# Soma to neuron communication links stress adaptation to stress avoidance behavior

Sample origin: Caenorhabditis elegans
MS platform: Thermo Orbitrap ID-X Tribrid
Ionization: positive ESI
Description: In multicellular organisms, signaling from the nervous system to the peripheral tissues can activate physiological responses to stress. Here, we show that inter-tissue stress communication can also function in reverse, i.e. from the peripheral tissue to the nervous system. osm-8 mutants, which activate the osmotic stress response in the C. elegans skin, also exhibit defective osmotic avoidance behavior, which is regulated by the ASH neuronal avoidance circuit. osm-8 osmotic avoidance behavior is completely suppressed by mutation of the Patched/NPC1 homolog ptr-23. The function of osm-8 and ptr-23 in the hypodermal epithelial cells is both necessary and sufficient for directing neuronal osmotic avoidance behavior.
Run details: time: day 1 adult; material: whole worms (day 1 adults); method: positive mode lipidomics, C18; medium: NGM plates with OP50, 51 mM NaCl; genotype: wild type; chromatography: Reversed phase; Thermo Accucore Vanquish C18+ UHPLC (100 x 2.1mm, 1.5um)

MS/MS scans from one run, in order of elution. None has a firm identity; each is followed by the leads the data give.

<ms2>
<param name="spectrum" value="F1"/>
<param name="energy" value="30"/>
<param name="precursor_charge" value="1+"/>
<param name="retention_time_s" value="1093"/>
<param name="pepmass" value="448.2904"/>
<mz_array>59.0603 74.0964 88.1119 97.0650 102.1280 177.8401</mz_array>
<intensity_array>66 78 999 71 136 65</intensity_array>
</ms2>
Small ions: 102.1280 C6H16N+, 97.0650 C6H9O+, 88.1119 C5H14N+, 74.0964 C4H12N+. Candidate ion formulas, none certain: C22H42NO8+ (79% of fragment height). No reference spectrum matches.

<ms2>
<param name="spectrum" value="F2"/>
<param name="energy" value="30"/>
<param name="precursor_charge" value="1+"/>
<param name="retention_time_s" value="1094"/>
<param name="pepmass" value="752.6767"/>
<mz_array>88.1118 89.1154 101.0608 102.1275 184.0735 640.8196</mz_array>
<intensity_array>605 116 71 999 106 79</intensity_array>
<assignment>"" "" "" "" "C9H12O4+•" ""</assignment>
</ms2>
Tentative composition C46H90NO6+. Confidence 0.59.

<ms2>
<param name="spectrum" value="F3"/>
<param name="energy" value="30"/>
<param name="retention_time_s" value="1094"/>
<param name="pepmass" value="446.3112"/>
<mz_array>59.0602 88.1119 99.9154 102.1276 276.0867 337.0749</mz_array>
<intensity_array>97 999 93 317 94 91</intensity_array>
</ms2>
Small ions: 102.1276 C6H16N+, 88.1119 C5H14N+, 59.0602 C2H7N2+. Candidate ion formulas, none certain: C23H44NO7+ (56% of fragment height). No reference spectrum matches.

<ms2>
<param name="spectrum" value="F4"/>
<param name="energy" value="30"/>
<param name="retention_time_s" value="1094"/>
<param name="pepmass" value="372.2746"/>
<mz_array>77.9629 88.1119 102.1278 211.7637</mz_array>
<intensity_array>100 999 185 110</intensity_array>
<assignment>"" "C5H14N+" "C6H16N+" ""</assignment>
</ms2>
Tentative composition C20H38NO5+. A better scan would help confirm this. Confidence 0.88. The spectrum may be mixed.
Chance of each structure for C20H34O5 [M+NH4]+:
  PGD1, CCCCCC(O)C=CC1C(=O)CC(O)C1CCCCCCC(=O)O (21%)
  alprostadil, CCCCCC(O)C=CC1C(O)CC(=O)C1CCCCCCC(=O)O (3%)
  other (76%)

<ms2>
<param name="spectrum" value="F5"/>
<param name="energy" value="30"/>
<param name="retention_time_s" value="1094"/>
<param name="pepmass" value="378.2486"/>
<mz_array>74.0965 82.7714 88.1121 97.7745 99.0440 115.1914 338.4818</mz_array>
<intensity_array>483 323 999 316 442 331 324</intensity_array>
<assignment>"C4H12N+" "" "C5H14N+" "" "C5H7O2+" "" ""</assignment>
</ms2>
Tentative composition C18H36NO7+. Confidence 0.88. The spectrum may be mixed.

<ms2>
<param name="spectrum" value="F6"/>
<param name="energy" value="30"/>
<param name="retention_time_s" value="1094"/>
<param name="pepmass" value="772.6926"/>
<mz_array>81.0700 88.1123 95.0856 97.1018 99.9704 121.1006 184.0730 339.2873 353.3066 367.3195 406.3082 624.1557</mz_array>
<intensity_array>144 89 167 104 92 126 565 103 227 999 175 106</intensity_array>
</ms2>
Small ions: 121.1006 C9H13+, 95.0856 C7H11+, 88.1123 C5H14N+, 81.0700 C6H9+. Formula: undetermined. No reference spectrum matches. The spectrum may be mixed.

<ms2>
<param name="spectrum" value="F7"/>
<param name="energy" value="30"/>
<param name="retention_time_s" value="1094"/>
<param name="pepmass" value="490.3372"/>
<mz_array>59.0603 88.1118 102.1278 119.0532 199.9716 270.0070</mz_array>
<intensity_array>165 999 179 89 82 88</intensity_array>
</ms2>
Small ions: 102.1278 C6H16N+, 88.1118 C5H14N+, 59.0603 C2H7N2+. Formula: undetermined. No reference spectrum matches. The spectrum may be mixed.

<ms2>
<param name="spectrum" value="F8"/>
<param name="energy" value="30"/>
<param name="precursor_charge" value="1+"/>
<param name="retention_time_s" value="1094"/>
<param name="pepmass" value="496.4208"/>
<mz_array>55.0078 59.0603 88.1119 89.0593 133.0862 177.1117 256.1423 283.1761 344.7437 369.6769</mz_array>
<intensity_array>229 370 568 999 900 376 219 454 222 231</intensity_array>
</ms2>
Tentative composition C26H58NO7+. Confidence 0.68.

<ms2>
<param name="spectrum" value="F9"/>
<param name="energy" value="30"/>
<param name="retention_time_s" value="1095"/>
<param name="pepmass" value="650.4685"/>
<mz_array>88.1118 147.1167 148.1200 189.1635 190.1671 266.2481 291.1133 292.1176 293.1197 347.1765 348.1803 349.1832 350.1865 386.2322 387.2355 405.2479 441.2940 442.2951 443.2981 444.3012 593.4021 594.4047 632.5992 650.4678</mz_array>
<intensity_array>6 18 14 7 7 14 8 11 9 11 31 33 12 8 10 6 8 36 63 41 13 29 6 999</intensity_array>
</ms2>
Precursor loses C4H8 to 594.4047. Small ions: 147.1167 C11H15+, 88.1118 C5H14N+. Formula: undetermined. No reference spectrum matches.

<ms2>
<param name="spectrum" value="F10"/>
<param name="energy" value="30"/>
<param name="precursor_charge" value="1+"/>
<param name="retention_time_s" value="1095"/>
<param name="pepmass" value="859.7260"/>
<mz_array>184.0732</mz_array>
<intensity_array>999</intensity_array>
<assignment>"C5H15NO4P+"</assignment>
</ms2>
Tentatively the lipid SM 44:1;O3 (C49H99N2O7P, [M+H]+). Confidence 0.61.

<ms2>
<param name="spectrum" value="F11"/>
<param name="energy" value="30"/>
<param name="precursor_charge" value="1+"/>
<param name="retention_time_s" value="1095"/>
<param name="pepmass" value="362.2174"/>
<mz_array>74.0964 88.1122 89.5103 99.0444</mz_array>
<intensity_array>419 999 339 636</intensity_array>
<assignment>"C4H12N+" "C5H14N+" "" "C5H7O2+"</assignment>
</ms2>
Tentative composition C17H32NO7+. A better scan would help confirm this. Confidence 0.83.

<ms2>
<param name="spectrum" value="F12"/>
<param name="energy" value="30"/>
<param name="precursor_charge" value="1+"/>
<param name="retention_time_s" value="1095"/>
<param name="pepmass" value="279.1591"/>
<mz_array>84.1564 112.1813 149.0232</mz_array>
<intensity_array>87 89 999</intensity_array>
<assignment>"" "" "C8H5O3+"</assignment>
</ms2>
Composition C16H23O4+; not identified further. Class: Benzene and substituted derivatives. A better scan would help confirm this. Confidence 0.98.
Chance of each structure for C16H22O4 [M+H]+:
  Dibutyl phthalate, CCCCOC(=O)c1ccccc1C(=O)OCCCC (29%)
  Diisobutyl phthalate, CC(C)COC(=O)c1ccccc1C(=O)OCC(C)C (8%)
  Octyl hydrogen phthalate, CCCCCCCCOC(=O)c1ccccc1C(=O)O (7%)
  MEHP, CCCCC(CC)COC(=O)c1ccccc1C(=O)O (3%)
  other (53%)

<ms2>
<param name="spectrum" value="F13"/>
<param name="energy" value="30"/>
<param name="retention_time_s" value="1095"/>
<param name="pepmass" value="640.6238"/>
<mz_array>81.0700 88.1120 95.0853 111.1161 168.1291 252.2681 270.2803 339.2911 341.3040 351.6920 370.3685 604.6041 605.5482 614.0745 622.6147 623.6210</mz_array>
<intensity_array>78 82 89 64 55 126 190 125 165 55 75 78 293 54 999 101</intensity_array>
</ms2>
Composition C40H82NO4+; not identified further. The spectrum may be mixed.

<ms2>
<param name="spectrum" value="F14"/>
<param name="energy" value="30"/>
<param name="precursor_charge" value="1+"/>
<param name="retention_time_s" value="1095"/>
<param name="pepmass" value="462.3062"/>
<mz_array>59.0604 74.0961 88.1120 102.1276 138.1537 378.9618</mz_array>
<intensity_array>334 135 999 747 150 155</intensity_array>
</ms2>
Small ions: 102.1276 C6H16N+, 88.1120 C5H14N+, 74.0961 C4H12N+, 59.0604 C2H7N2+. Formula: undetermined. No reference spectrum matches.

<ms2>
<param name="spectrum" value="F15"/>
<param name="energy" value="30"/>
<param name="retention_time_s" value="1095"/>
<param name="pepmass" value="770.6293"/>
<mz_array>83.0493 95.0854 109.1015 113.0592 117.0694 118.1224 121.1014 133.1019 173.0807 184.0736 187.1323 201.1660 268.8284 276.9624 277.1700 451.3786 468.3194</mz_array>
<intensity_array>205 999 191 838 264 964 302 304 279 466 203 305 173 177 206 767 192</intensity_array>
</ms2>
Small ions: 173.0807 C8H13O4+, 121.1014 C9H13+, 118.1224 C6H16NO+, 117.0694 C9H9+, 113.0592 C6H9O2+, 95.0854 C7H11+, 83.0493 C5H7O+. Formula: undetermined. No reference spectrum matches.
